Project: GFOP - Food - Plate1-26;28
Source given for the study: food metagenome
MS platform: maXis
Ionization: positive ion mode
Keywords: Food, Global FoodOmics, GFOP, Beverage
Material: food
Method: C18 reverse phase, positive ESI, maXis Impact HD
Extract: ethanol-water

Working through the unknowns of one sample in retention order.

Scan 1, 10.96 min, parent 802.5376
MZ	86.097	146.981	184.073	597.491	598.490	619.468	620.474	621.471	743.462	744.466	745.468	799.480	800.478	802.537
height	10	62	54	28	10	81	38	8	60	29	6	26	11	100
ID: Ion C44H78NNaO8P+, likely [M+Na]+ of C44H78NO8P; structure open. Likely class: Glycerophospholipids. A better scan would help confirm this.
Annotated peaks: m/z 802.537 C44H78NNaO8P+ (precursor); m/z 743.462 C41H69NaO8P+ (C3H9N lost); m/z 597.491 C42H63NO+•; m/z 146.981 C2H5NaO4P+; m/z 86.097 C5H12N+

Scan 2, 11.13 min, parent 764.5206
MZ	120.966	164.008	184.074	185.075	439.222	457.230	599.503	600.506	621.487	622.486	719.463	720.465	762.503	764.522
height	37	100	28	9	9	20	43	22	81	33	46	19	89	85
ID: Ion formula C43H75NO8P+; adduct and structure open. A better scan would help confirm this.

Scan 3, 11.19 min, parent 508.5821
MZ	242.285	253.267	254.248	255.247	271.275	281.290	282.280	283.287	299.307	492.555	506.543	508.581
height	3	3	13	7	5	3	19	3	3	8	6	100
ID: Best ion formula, uncertain: C35H74N+. A better scan would help confirm this.
